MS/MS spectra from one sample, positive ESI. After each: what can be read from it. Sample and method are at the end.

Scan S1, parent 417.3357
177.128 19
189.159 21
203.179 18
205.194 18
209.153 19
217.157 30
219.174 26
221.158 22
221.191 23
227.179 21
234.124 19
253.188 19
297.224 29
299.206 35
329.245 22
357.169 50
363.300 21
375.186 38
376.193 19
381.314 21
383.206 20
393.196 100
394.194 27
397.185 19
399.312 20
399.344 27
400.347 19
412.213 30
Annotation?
C27H45O3+; most likely C27H44O3 as [M+H]+. No structure assigned. Some main peaks are unassigned, so the spectrum may be mixed. RT = 433 s

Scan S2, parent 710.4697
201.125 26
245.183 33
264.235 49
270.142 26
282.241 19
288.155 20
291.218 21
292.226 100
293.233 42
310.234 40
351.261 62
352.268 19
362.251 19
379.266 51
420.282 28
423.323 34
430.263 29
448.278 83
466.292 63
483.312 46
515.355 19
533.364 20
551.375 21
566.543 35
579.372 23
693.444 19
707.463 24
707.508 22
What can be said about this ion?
Precursor loses NH3 to 693.444. No formula scored well. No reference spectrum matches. RT = 449 s

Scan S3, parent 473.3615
175.149 14 C13H19+
177.169 13
185.130 11
187.147 30
189.163 17 C14H21+
190.168 17
191.178 11
201.168 13
203.179 100 C15H23+
204.182 10
205.158 78 C14H21O+
205.193 9
207.173 19 C14H23O+
219.172 22
221.191 8 C15H25O+
231.172 11
233.190 16 C16H25O+
241.196 8 C18H25+
251.173 8
259.201 8
370.244 11
391.336 8 C29H43+ (loss of CH6O4)
407.335 7
409.343 77
410.352 34
413.305 13 C27H41O3+ (loss of C3H8O)
425.343 12 C29H45O2+ (loss of CH4O2)
471.350 15
Annotation?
Ion formula C30H49O4+; adduct and structure open. A better scan would help confirm this. Confidence 0.97. RT = 404 s.
Candidates for C30H48O4 [M+H]+, with the chance of each: Echinocystic acid, CC1(C)CCC2(C(=O)O)C(O)CC3(C)C(=CCC4C5(C)CCC(O)C(C)(C)C5CCC43C)C2C1 (0.21); Pomolic acid, CC1CCC2(C(=O)O)CCC3(C)C(=CCC4C5(C)CCC(O)C(C)(C)C5CCC43C)C2C1(C)O (0.07); Corosolic acid, CC1CCC2(C(=O)O)CCC3(C)C(=CCC4C5(C)CC(O)C(O)C(C)(C)C5CCC43C)C2C1C (0.06); Maslinic acid, CC1(C)CCC2(C(=O)O)CCC3(C)C(=CCC4C5(C)CC(O)C(O)C(C)(C)C5CCC43C)C2C1 (0.03); Siaresinol, CC1(C)CCC2(C(=O)O)CCC3(C)C(=CCC4C5(C)CCC(O)C(C)(C)C5CCC43C)C2C1O (0.03); other (0.60)

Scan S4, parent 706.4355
184.075 2 C12H10NO+
335.252 2
372.281 2 C28H36+•
441.229 4
480.263 2 C17H39N5NaO9+
496.657 2
517.330 2
532.342 2
547.354 3 C25H52N2NaO9+
562.484 3
566.553 2
566.595 2
567.552 2
568.559 2
584.328 2
586.320 2
593.350 14 C28H50N4NaO8+
594.347 4
618.382 2 C30H53N5NaO7+ (loss of C4H8O2)
644.395 2
645.405 3
661.469 2
662.333 2
663.407 3 C33H58N3NaO9+•
664.392 2 C31H55N5NaO9+ (loss of C3H6)
688.431 2
704.441 2
706.432 100 C34H61N5NaO9+ (precursor)
Identity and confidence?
Tentative composition C34H61N5NaO9+. Confidence 0.57. RT = 436 s

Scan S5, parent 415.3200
177.127 34 C12H17O+
181.123 13
187.148 44 C14H19+
189.163 49 C14H21+
190.167 15
191.143 100 C13H19O+
191.182 13
195.136 70
199.145 13
201.163 23 C15H21+
202.168 12
205.157 60
206.166 23 C14H22O+•
207.137 16 C13H19O2+
207.174 20 C14H23O+
209.151 13
213.165 12
215.177 16
217.160 23
219.173 14
221.189 13 C15H25O+
233.186 17
241.192 12
243.174 11 C17H23O+
379.295 17
397.310 65 C27H41O2+ (loss of H2O)
398.310 22
415.317 11 C27H43O3+ (precursor)
What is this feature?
Ion formula C27H43O3+; adduct and structure open. A better scan would help confirm this. Confidence 0.97. RT = 452 s

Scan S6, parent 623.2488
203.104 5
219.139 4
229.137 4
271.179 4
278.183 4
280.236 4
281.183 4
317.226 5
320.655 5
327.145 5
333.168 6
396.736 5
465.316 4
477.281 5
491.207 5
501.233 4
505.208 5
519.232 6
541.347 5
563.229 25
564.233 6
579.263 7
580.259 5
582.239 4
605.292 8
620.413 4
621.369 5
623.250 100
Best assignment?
Ion formula C35H35N4O7+; adduct and structure open. A better scan would help confirm this. RT = 407 s

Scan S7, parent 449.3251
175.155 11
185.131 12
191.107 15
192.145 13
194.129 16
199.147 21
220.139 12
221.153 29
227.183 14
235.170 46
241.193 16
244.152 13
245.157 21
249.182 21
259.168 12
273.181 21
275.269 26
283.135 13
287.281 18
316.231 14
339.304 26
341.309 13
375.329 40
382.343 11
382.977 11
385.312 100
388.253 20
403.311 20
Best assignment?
Tentative composition C27H45O5+. RT = 443 s

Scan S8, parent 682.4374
173.130 24
236.203 30
245.182 53
245.244 17
264.193 58
268.158 16
270.146 75
282.214 37 C10H28N5O4+
288.154 26 C12H22N3O5+
323.234 39 C18H31N2O3+
333.214 16 C14H29N4O5+
334.220 21
336.145 16
351.227 87 C19H31N2O4+
352.236 22 C19H32N2O4+•
353.178 17
402.238 51 C22H32N3O4+
410.265 16 C21H36N3O5+
420.247 100
437.276 17
438.262 40 C24H38O7+•
439.259 32
455.286 16 C22H39N4O6+
515.321 28 C27H47O9+
523.338 16 C28H47N2O7+
533.347 15
534.330 20
679.422 24
Identity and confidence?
C34H60N5O9+; most likely C34H59N5O9 as [M+H]+. No structure assigned. Likely class: Peptidomimetics. A better scan would help confirm this. Confidence 0.93. RT = 415 s

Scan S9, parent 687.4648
231.169 46
256.127 87
266.211 90 C16H28NO2+
274.142 23
284.225 38 C19H28N2+•
325.247 27 C18H33N2O3+
335.233 54 C19H31N2O3+
353.243 56
354.244 20
354.700 43
404.256 52 C24H36O5+•
405.242 28
422.265 100 C22H36N3O5+
423.267 34
440.275 75 C22H38N3O6+
441.276 14
458.288 12
493.337 13
496.376 12
503.320 23
511.351 29
521.334 44 C29H47NO7+•
539.344 36 C27H47N4O7+
540.346 17
634.411 12
670.437 26 C33H60N5O9+ (loss of NH3)
678.371 31
679.376 14
What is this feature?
Tentative composition C33H63N6O9+. This ion alone may not settle the call. Confidence 0.68. RT = 420 s

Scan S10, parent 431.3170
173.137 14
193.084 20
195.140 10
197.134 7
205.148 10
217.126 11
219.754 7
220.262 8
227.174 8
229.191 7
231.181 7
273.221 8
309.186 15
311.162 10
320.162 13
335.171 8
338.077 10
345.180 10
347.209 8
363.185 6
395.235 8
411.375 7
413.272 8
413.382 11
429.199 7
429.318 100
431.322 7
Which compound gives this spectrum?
Tentative composition C27H43O4+. A better scan would help confirm this. Some main peaks are unassigned, so the spectrum may be mixed. RT = 444 s

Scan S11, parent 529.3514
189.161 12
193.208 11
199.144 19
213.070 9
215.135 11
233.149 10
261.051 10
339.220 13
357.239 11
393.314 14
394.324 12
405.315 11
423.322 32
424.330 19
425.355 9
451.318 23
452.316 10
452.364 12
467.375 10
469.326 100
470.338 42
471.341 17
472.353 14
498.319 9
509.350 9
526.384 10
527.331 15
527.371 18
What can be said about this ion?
Tentative composition C32H49O6+. Some main peaks are unassigned, so the spectrum may be mixed. RT = 401 s

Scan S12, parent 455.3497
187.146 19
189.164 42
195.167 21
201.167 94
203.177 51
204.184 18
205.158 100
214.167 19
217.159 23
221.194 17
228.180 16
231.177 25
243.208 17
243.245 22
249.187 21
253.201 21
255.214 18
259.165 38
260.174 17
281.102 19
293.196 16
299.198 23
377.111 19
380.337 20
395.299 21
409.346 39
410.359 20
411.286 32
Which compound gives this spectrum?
Ion formula C30H47O3+; adduct and structure open. A better scan would help confirm this. Some main peaks are unassigned, so the spectrum may be mixed. RT = 399 s

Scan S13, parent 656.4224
187.106 9
217.155 30 C10H21N2O3+
238.216 23 C15H28NO+
256.130 41 C11H18N3O4+
266.211 100 C16H28NO2+
267.215 21
274.139 11 C11H20N3O5+
284.222 34 C16H30NO3+
325.250 32 C21H31N3+•
335.233 46 C19H31N2O3+
353.242 48
354.247 8
370.274 9 C24H36NO2+
373.207 9 C16H29N4O6+
394.272 10
404.252 40
405.264 12 C24H37O5+
412.279 10 C21H38N3O5+
422.264 68 C22H36N3O5+
423.265 12
440.274 41 C22H38N3O6+
441.278 12
493.329 10
511.355 11 C31H47N2O4+
521.332 9 C27H45N4O6+
539.341 9
653.421 20
654.424 13
Annotation?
[M+H]+ of C32H57N5O9; a weak lead is Stephensiolide G, CCCCCCCCCCCC(=O)NC1C(=O)NC(CO)C(=O)NC(CO)C(=O)NC(C(C)C)C(=O)NC(C(C)C)C(=O)OC1C or something close to it. Likely class: Peptidomimetics. Confidence 0.51. RT = 405 s.
Candidates for C32H57N5O9 [M+H]+, with the chance of each: Stephensiolide G, CCCCCCCCCCCC(=O)NC1C(=O)NC(CO)C(=O)NC(CO)C(=O)NC(C(C)C)C(=O)NC(C(C)C)C(=O)OC1C (0.18); other (0.82)

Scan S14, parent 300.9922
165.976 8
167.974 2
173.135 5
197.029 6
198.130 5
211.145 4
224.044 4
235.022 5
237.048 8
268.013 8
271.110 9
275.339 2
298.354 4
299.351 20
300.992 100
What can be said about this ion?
Ion formula C14H9N2S3+; adduct and structure open. A better scan would help confirm this. RT = 415 s

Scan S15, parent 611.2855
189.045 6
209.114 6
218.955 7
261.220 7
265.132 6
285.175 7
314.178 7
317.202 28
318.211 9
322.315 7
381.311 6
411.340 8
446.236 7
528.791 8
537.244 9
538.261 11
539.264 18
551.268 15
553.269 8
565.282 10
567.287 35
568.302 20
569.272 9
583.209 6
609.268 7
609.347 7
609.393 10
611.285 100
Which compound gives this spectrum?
Tentative composition C35H39N4O6+. RT = 410 s

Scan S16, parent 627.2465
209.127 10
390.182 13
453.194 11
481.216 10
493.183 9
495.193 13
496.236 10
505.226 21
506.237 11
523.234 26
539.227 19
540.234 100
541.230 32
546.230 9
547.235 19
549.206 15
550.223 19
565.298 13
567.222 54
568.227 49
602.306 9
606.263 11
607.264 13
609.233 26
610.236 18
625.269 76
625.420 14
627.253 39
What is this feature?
Tentative composition C34H35N4O8+. A better scan would help confirm this. RT = 441 s

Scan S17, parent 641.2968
233.200 3 C15H25N2+
251.172 3
283.197 3 C10H27N4O5+
286.195 2
364.095 2
365.130 3 C24H17N2O2+
366.151 3
397.340 3
445.225 2
464.402 4
482.756 3
495.346 3
501.320 3
507.204 5
511.294 2 C33H39N2O3+
554.200 3
580.269 6
581.219 3
581.273 13 C34H37N4O5+ (loss of C2H4O2)
582.275 5
598.339 3
613.279 2 C35H39N3O7+•
623.284 3 C36H39N4O6+ (loss of H2O)
638.436 3
639.251 3
639.314 3
639.371 3
641.296 100 C36H41N4O7+ (precursor)
What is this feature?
Tentative composition C36H41N4O7+. Likely class: Tetrapyrroles and derivatives. Confidence 0.60. RT = 399 s.
Candidates for C36H40N4O7 [M+H]+, with the chance of each: CCC1c2cc3[nH]c4c(c3C)C(=O)C(O)(C(=O)OC)c4c3nc(cc4[nH]c(cc(n2)C1C)c(C(C)=O)c4C)C(C)C3CCC(=O)OC (0.07); CC(=O)OC(C)C1=C(C)c2cc3[nH]c(cc4[nH]c(cc5nc(cc1n2)C(C)=C5CCC(=O)O)c(CCC(=O)O)c4C)c(C)c3C(C)O (0.07); CC(=O)OC(C)C1=C(C)c2cc3nc(cc4[nH]c(cc5[nH]c(cc1n2)c(C)c5C(C)O)c(C)c4CCC(=O)O)C(CCC(=O)O)=C3C (0.06); CC(=O)OC(C)c1c(C)c2cc3nc(cc4nc(cc5[nH]c(cc1[nH]2)c(C)c5C(C)O)C(C)=C4CCC(=O)O)C(CCC(=O)O)=C3C (in silico) (0.03); other (0.77)

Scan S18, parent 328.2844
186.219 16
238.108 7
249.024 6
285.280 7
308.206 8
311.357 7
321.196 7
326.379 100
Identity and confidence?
Ion formula C19H38NO3+; adduct and structure open. Some main peaks are unassigned, so the spectrum may be mixed. RT = 451 s

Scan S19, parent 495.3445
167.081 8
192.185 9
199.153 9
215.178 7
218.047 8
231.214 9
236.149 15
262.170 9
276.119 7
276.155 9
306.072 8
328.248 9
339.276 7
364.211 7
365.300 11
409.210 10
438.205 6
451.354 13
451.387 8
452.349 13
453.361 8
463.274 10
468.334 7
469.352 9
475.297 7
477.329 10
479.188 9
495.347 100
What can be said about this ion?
Tentative composition C30H48NaO4+. A better scan would help confirm this. RT = 404 s

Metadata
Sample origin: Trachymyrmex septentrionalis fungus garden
Mass spectrometer: maXis
Sample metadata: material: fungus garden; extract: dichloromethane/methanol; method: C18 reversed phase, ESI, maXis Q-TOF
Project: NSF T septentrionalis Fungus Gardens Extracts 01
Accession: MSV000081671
